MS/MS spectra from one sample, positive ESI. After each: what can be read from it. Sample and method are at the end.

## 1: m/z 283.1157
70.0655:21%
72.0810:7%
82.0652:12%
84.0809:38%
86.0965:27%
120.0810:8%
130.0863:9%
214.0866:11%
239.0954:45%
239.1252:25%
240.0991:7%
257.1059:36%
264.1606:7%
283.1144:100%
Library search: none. Formula: undetermined. Losses from the precursor: CO2 to 239.1252. Low-mass fragments fit 130.0863 C6H12NO2+, 120.0810 C8H10N+, 86.0965 C5H12N+, 84.0809 C5H10N+, 82.0652 C5H8N+, 72.0810 C4H10N+, 70.0655 C4H8N+. Elutes at 2.2 min.

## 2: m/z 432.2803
87.0442:5% C4H7O2+
89.0598:100% C4H9O2+ from *CCOCCO
90.0631:4%
133.0860:61% C6H13O3+ from *CCOCCOCCO
134.0893:4%
177.1123:17% C8H17O4+ from *CCOCCOCCOCCO
221.1386:3%
415.2540:11% C18H39O10+ (loss of NH3)
416.2578:3%
[M+NH4]+ of C18H38O10, probably Nonaethylene glycol, OCCOCCOCCOCCOCCOCCOCCOCCOCCO. Estimated probability 0.88. Elutes at 2.1 min.
Chance of each structure for C18H38O10 [M+NH4]+: Nonaethylene glycol, OCCOCCOCCOCCOCCOCCOCCOCCOCCO (88%) | something else (12%)

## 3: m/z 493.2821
70.0655:11% C4H8N+
84.0809:11% C5H10N+
86.0966:11% C5H12N+
98.0965:18% C6H12N+
100.0758:13% C5H10NO+
112.1122:10% C7H14N+
119.0492:18% C8H7O+
120.0574:10% C8H8O+•
129.1387:10% C7H17N2+
155.1180:39% C8H15N2O+
229.2025:17% C11H25N4O+
251.0703:24% C16H11O3+
265.0856:54% C17H13O3+
493.2814:100% C28H37N4O4+ (precursor)
[M+H]+ of C28H36N4O4; a weak lead is O=C1C2c3cc(ccc3OC2c2ccc(O)cc2)C2CC(O)=NCCCN1CCCCNCCCN2 or something close to it. Estimated probability 0.51. Elutes at 2.2 min.
Chance of each structure for C28H36N4O4 [M+H]+: O=C1C2c3cc(ccc3OC2c2ccc(O)cc2)C2CC(O)=NCCCN1CCCCNCCCN2 (35%) | O=C1CC2NCCCNCCCCN(CCCN1)C(=O)C=Cc1ccc(O)c(c1)Oc1ccc2cc1 (12%) | O=C1CC2NCCCNCCCCN(CCCN1)C(=O)C1c3c(cccc32)OC1c1ccc(O)cc1 (11%) | O=C1CC2NCCCCNCCCN(CCCN1)C(=O)C1c3cc2ccc3OC1c1ccc(O)cc1 (6%) | something else (36%)

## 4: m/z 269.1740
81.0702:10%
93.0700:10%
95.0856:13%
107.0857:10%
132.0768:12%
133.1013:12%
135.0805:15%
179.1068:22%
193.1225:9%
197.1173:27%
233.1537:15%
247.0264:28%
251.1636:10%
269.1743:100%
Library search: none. Formula: undetermined. Losses from the precursor: H2O to 251.1636, 2 H2O to 233.1537. Low-mass fragments fit 135.0805 C9H11O+, 133.1013 C10H13+, 107.0857 C8H11+, 95.0856 C7H11+, 93.0700 C7H9+, 81.0702 C6H9+. Elutes at 2.3 min.

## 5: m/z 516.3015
69.0339:17% C4H5O+
83.0493:10% C5H7O+
87.0442:42% C4H7O2+
89.0598:100% C4H9O2+
99.0441:36% C5H7O2+
111.0441:24% C6H7O2+
125.0598:10% C7H9O2+
131.0704:6% C6H11O3+
133.0860:51% C6H13O3+
155.0704:22% C8H11O3+
173.0810:7% C8H13O4+
177.1123:10% C8H17O4+
305.1588:6%
499.2752:17% C22H43O12+ (loss of NH3)
Ion formula probably C22H46NO12+. Estimated probability 0.69. Elutes at 2.2 min.
Chance of each structure for C22H42O12 [M+NH4]+: OCCOCCOCCOCCOC1COC2C(OCCOCCOCCOCCO)COC12 (28%) | O=C(CCCCC(=O)OCCOCCOCCOCCO)OCCOCCOCCOCCO (6%) | OCCOCCOCCOCCOCCOC1COC2C(OCCOCCOCCO)COC12 (in silico) (3%) | something else (63%)

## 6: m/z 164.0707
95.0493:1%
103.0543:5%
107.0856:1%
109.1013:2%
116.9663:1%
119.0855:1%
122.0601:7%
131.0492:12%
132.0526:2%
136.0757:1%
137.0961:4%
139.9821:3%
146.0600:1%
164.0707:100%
Likely formula C9H9NO2 ([M+H]+, ion C9H10NO2+). Elutes at 2.1 min.

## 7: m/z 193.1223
91.0543:8% C7H7+
105.0700:11% C8H9+ (loss of C4H8O2)
107.0856:16% C8H11+ (loss of C4H6O2)
131.0855:7% C10H11+ (loss of C2H6O2)
133.1012:100% C10H13+ (loss of C2H4O2)
134.1045:12%
135.0440:7% C8H7O2+ (loss of C4H10)
146.0601:91%
147.0635:14%
147.1168:47% C11H15+ (loss of CH2O2)
148.1204:6%
165.1275:10% C11H17O+ (loss of CO)
175.1118:13% C12H15O+ (loss of H2O)
193.1222:23% C12H17O2+ (precursor)
[M+H-H2O]+ of C12H18O3, probably Jasmonic acid, CCC=CCC1C(=O)CCC1CC(=O)O. Estimated probability 0.73. Elutes at 2.2 min.
Chance of each structure for C12H18O3 [M+H-H2O]+: Jasmonic acid, CCC=CCC1C(=O)CCC1CC(=O)O (73%) | something else (27%)

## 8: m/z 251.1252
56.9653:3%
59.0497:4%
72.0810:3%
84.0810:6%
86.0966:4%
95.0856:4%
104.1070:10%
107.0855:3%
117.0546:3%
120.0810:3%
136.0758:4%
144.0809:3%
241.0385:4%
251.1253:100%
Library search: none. Formula: undetermined. Low-mass fragments fit 144.0809 C10H10N+, 120.0810 C8H10N+, 117.0546 C5H9O3+, 107.0855 C8H11+, 104.1070 C5H14NO+, 95.0856 C7H11+, 86.0966 C5H12N+, 84.0810 C5H10N+, 72.0810 C4H10N+, 59.0497 C3H7O+. Elutes at 2.2 min.

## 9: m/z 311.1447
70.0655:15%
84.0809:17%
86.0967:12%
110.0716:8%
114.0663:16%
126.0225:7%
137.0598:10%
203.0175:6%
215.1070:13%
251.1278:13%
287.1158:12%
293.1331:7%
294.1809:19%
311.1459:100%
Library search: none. Formula: undetermined. Low-mass fragments fit 86.0967 C5H12N+, 84.0809 C5H10N+, 70.0655 C4H8N+. Elutes at 2.2 min.

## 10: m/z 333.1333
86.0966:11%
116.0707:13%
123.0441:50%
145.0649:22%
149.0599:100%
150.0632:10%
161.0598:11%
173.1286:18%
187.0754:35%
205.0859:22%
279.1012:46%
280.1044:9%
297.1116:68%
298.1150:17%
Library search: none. Formula: undetermined. Losses from the precursor: 2 H2O to 297.1116, 3 H2O to 279.1012, C6H10O4 to 187.0754. Low-mass fragments fit 173.1286 C8H17N2O2+, 123.0441 C7H7O2+, 116.0707 C5H10NO2+, 86.0966 C5H12N+. Elutes at 2.2 min.

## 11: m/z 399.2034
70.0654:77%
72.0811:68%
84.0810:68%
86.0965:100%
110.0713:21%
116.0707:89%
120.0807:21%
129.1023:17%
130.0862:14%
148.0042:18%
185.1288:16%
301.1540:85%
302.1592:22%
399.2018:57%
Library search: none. Candidate ion formulas, none certain: C21H27N4O4+ 0.22. Low-mass fragments fit 129.1023 C6H13N2O+, 120.0807 C8H10N+, 116.0707 C5H10NO2+, 110.0713 C5H8N3+, 86.0965 C5H12N+, 84.0810 C5H10N+, 72.0811 C4H10N+, 70.0654 C4H8N+. Elutes at 2.2 min.

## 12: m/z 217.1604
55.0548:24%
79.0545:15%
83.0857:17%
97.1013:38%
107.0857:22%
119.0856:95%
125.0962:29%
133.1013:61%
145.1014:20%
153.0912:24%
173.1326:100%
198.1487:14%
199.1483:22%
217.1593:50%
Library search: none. Formula: undetermined. Low-mass fragments fit 173.1326 C13H17+, 145.1014 C11H13+, 133.1013 C10H13+, 125.0962 C8H13O+, 119.0856 C9H11+, 107.0857 C8H11+, 97.1013 C7H13+, 83.0857 C6H11+, 79.0545 C6H7+, 55.0548 C4H7+. Elutes at 2.1 min.

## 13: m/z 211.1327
105.0701:13% C8H9+
107.0856:35% C8H11+
119.0855:11% C9H11+ (loss of C3H8O3)
121.1013:20% C9H13+ (loss of C3H6O3)
122.1047:34%
124.0758:49%
133.1013:78% C10H13+ (loss of C2H6O3)
147.1169:100% C11H15+ (loss of CH2O2 + H2O)
148.1207:11%
164.1159:21%
165.1280:18% C11H17O+ (loss of CH2O2)
175.1118:17% C12H15O+ (loss of 2 H2O)
192.1105:11%
193.1227:43% C12H17O2+ (loss of H2O)
A weak lead: FA 12:3;O, C12H18O3, [M+H]+. Estimated probability 0.51. Elutes at 2.2 min.

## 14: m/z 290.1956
60.0450:19% C2H6NO+
70.0655:29% C4H8N+
72.0812:27% C4H10N+
81.0702:19% C6H9+
84.0810:50% C5H10N+
86.0966:41% C5H12N+
95.0854:21% C7H11+
98.0601:19% C5H8NO+
116.0709:23% C5H10NO2+
120.0806:19% C8H10N+
121.1011:22% C9H13+
146.0601:100% C9H8NO+
230.1750:29% C12H24NO3+ (loss of C2H4O2)
271.0920:39%
Ion formula probably C14H28NO5+. Another ion of the same compound would help confirm this. Estimated probability 0.79. Elutes at 2.2 min.

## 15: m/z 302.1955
55.0548:6% C4H7+
70.0654:5% C4H8N+
84.0809:11% C5H10N+
86.0966:23% C5H12N+
100.0757:10% C5H10NO+
101.0598:15% C5H9O2+
112.0757:43% C6H10NO+
116.0707:6% C5H10NO2+
140.0706:40% C7H10NO2+
180.1019:8%
184.1332:16% C10H18NO2+
266.1749:29% C15H24NO3+ (loss of 2 H2O)
267.1779:6%
302.1961:100% C15H28NO5+ (precursor)
Likely formula C15H27NO5 ([M+H]+, ion C15H28NO5+). This scan alone may not settle the call. Estimated probability 0.81. Elutes at 2.1 min.

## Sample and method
Species: Mus musculus
Acquired on: Q Exactive
Study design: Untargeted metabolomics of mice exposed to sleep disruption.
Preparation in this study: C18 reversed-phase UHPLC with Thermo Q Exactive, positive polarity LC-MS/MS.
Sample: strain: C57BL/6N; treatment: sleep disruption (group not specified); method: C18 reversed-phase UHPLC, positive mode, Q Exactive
Dataset: ONR MouseStudy
